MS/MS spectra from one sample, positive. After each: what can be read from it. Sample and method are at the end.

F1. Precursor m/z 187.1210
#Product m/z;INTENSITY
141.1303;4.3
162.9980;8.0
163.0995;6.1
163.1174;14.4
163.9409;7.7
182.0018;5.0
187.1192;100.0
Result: Best ion formula, uncertain: C10H16N2Na+. This ion alone may not settle the call. RT 4.0 min.

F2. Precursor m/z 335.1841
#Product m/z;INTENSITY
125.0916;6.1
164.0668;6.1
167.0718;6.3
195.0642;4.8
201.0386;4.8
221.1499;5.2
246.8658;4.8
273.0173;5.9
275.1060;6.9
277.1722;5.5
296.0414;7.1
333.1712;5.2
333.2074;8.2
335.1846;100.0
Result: Best ion formula, uncertain: C19H27O5+. This scan alone may not settle the call. RT 3.6 min.

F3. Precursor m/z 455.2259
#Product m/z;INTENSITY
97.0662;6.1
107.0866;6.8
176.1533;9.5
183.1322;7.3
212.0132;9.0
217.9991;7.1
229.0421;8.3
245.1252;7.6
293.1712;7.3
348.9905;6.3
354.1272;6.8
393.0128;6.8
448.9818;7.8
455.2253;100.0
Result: Best ion formula, uncertain: C21H36NaO9+. This scan alone may not settle the call. RT 4.1 min.

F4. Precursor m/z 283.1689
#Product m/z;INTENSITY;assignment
105.0412;2.9;
107.0491;100.0;C7H7O+
108.0526;6.3;
130.9615;2.0;
133.0635;5.9;
147.0807;2.9;
189.1260;27.0;
190.1334;2.8;
207.1230;2.0;
209.1042;2.7;
225.1622;2.3;
248.9947;2.1;
258.0662;2.5;
283.1705;49.6;precursor
Result: The ion is C19H23O2+. This scan alone may not settle the call. Estimated probability 0.92. RT 4.2 min.

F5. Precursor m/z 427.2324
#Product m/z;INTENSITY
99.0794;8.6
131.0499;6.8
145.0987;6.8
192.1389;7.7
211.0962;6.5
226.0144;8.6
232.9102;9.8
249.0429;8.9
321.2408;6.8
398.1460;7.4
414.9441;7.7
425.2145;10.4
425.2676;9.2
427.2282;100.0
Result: Best ion formula, uncertain: C20H36NaO8+. This scan alone may not settle the call. RT 4.0 min.

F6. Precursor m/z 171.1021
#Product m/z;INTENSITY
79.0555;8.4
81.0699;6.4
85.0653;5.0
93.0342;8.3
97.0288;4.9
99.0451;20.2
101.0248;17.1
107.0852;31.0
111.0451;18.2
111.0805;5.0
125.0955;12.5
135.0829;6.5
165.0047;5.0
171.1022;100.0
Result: Best ion formula, uncertain: C9H15O3+. This scan alone may not settle the call. RT 3.9 min.

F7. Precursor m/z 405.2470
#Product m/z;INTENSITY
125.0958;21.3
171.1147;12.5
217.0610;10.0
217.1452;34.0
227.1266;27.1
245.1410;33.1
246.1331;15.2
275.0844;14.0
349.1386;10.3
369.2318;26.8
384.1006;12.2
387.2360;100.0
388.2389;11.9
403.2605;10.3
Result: Best ion formula, uncertain: C20H37O8+. This scan alone may not settle the call. RT 4.0 min.

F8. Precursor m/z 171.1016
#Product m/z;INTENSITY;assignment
79.0549;15.2;C6H7+
81.0721;9.9;
83.0485;14.8;C5H7O+
93.0720;9.3;
97.1004;13.5;C7H13+
99.0434;40.2;C5H7O2+
101.0228;28.3;C4H5O3+
107.0836;53.5;
111.0440;34.9;C6H7O2+
115.0400;11.4;
125.0968;18.2;C8H13O+
135.0800;29.0;C9H11O+
153.0913;20.1;C9H13O2+
171.1004;100.0;precursor
Result: Ion C9H15O3+, likely [M+H]+ of C9H14O3; structure open. This scan alone may not settle the call. Estimated probability 0.89. RT 3.9 min.

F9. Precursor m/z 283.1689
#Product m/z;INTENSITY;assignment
77.0353;6.1;
107.0482;100.0;C7H7O+
108.0559;5.7;
131.9750;4.9;
133.0594;6.1;
147.0874;7.9;
161.1022;3.9;
179.1113;4.0;
189.0968;4.0;
189.1285;21.8;
194.1541;4.8;
203.1423;4.0;C14H19O+
281.1529;6.4;
283.1716;45.0;precursor
Result: Best ion formula, uncertain: C19H23O2+. This scan alone may not settle the call. Estimated probability 0.81. RT 3.5 min.

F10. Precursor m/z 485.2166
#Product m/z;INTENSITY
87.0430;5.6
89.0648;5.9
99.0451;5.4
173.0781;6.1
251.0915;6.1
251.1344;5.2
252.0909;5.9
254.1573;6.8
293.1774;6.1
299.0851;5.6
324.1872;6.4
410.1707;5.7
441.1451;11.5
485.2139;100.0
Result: Best ion formula, uncertain: C25H34NaO8+. This scan alone may not settle the call. RT 3.5 min.

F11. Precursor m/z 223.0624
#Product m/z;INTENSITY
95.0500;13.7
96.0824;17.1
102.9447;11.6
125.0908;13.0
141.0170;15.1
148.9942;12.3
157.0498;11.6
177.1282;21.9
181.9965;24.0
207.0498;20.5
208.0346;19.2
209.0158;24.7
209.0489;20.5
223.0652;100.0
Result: Reads as siloxane background ion. This scan alone may not settle the call. Estimated probability 0.91. RT 4.2 min.

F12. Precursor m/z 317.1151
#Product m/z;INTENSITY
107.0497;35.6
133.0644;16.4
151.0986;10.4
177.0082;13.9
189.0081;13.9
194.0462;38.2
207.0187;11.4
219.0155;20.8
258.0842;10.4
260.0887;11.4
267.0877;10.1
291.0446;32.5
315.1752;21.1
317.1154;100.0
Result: Best ion formula, uncertain: C19H18NaO3+. This ion alone may not settle the call. RT 3.4 min.

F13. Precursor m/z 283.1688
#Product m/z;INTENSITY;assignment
107.0495;100.0;C7H7O+
127.0088;3.5;
133.0660;6.2;
147.0800;9.5;C10H11O+
189.1274;24.0;C13H17O+
190.1296;11.4;
203.0587;4.4;
225.1129;4.1;
225.1342;3.9;
229.0722;3.5;
232.1376;3.6;
259.0770;3.3;
265.1641;6.1;
283.1699;56.5;precursor
Result: Ion C19H23O2+, likely [M+H]+ of C19H22O2; structure open. This scan alone may not settle the call. Estimated probability 0.73. RT 4.2 min.

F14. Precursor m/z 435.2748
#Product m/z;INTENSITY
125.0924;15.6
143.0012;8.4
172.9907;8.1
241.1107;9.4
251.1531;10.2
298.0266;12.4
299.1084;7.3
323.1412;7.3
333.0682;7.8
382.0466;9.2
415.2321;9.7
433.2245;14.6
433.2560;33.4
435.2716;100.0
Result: Best ion formula, uncertain: C25H39O6+. This scan alone may not settle the call. RT 4.4 min.

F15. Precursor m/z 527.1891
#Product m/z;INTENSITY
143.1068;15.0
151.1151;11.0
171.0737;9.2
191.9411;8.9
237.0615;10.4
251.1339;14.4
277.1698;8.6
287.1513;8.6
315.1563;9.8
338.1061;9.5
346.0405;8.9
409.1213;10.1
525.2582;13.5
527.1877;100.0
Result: Best ion formula, uncertain: C26H32NaO10+. This scan alone may not settle the call. RT 3.9 min.

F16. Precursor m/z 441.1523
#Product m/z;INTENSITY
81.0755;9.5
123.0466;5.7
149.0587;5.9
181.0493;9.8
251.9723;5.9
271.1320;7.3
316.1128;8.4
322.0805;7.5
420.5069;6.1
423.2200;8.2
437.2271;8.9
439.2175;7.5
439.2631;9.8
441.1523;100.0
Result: Best ion formula, uncertain: C22H26NaO8+. RT 3.5 min.

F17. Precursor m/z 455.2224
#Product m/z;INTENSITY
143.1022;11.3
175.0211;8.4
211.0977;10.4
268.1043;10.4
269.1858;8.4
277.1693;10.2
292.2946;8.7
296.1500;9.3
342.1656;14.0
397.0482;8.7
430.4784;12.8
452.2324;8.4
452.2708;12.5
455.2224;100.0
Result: Best ion formula, uncertain: C21H36NaO9+. This scan alone may not settle the call. RT 4.2 min.

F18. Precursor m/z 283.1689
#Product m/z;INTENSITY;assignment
107.0491;100.0;C7H7O+
108.0522;5.1;
133.0659;5.5;
159.0772;3.6;
178.0791;3.4;
179.2139;3.7;
185.9794;3.3;
189.1250;20.9;
197.0590;3.5;
211.0754;8.6;C14H11O2+
236.2828;3.2;
238.0164;3.5;
260.0515;3.3;
283.1725;30.8;
Result: Best ion formula, uncertain: C19H23O2+. This scan alone may not settle the call. Estimated probability 0.83. RT 3.5 min.

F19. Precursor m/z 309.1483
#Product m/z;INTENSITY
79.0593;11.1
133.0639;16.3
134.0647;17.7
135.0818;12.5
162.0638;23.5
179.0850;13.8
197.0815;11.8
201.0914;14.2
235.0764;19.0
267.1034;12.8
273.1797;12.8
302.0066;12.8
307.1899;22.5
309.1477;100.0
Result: Best ion formula, uncertain: C20H21O3+. This scan alone may not settle the call. RT 3.8 min.

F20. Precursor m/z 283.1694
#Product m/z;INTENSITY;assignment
99.0446;2.0;
107.0494;100.0;C7H7O+
108.0553;4.3;
121.0657;1.5;
121.1047;1.5;
123.0815;1.6;
133.0633;7.0;
147.0810;11.0;C10H11O+
189.1280;20.4;C13H17O+
190.1306;4.3;
237.1512;1.8;
265.1558;2.5;
272.1491;1.7;
283.1685;34.9;precursor
Result: Ion C19H23O2+, likely [M+H]+ of C19H22O2; structure open. This scan alone may not settle the call. Estimated probability 0.73. RT 4.2 min.

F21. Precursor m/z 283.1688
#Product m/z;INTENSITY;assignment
79.0547;2.1;
107.0487;100.0;C7H7O+
108.0526;12.2;
133.0650;12.0;C9H9O+
134.0680;2.3;
147.0816;4.0;
180.0867;2.1;
189.1280;18.0;C13H17O+
199.0776;2.3;
206.0175;2.8;
211.0723;2.8;
269.1472;2.2;
281.1500;9.6;
283.1670;19.7;precursor
Result: Best ion formula, uncertain: C19H23O2+. This scan alone may not settle the call. Estimated probability 0.83. RT 3.5 min.

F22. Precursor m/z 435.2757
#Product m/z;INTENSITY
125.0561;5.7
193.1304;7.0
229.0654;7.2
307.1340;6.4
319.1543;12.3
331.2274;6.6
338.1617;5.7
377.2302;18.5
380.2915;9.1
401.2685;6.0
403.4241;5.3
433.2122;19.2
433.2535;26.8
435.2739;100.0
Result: Best ion formula, uncertain: C25H39O6+. This scan alone may not settle the call. RT 3.9 min.

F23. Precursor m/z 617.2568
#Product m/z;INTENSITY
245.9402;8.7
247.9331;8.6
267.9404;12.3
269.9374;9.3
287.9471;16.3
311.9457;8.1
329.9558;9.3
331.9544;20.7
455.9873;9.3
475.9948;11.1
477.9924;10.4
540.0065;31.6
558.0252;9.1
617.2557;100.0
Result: Best ion formula, uncertain: C30H42NaO12+. This scan alone may not settle the call. Much of the strong signal is not assigned to this ion. RT 3.5 min.

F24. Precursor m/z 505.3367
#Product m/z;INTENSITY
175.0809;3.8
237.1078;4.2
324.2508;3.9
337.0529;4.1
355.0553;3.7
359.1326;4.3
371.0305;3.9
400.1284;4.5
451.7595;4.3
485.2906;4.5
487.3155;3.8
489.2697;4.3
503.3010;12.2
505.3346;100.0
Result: Best ion formula, uncertain: C24H50NaO9+. This ion alone may not settle the call. RT 4.2 min.

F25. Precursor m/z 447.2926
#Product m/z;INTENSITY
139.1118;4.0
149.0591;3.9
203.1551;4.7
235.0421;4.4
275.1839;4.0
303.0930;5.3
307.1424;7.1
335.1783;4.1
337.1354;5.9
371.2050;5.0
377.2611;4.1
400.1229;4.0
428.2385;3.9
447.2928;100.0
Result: Best ion formula, uncertain: C21H44NaO8+. This ion alone may not settle the call. RT 3.9 min.

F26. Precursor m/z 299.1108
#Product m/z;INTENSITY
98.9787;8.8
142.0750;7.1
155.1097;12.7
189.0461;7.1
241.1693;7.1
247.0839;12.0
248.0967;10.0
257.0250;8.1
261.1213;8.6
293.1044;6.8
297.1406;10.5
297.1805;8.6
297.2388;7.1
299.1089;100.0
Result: Best ion formula, uncertain: C12H20NaO7+. This scan alone may not settle the call. RT 3.6 min.

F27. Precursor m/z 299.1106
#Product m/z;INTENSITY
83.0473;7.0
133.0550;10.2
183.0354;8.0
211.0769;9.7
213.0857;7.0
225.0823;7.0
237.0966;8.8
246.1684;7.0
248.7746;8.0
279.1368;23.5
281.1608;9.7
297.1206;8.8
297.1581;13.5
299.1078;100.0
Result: Best ion formula, uncertain: C12H20NaO7+. This scan alone may not settle the call. RT 3.6 min.

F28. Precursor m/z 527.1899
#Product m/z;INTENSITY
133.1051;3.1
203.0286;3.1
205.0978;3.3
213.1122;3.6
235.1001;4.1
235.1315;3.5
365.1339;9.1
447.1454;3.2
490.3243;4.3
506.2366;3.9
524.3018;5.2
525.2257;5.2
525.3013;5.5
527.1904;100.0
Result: Best ion formula, uncertain: C26H32NaO10+. This scan alone may not settle the call. RT 3.9 min.

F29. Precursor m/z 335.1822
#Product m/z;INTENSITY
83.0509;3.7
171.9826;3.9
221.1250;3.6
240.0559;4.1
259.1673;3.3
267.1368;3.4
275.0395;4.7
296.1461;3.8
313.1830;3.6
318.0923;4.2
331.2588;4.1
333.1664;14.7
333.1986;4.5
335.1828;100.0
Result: Best ion formula, uncertain: C17H28NaO5+. This scan alone may not settle the call. RT 3.6 min.
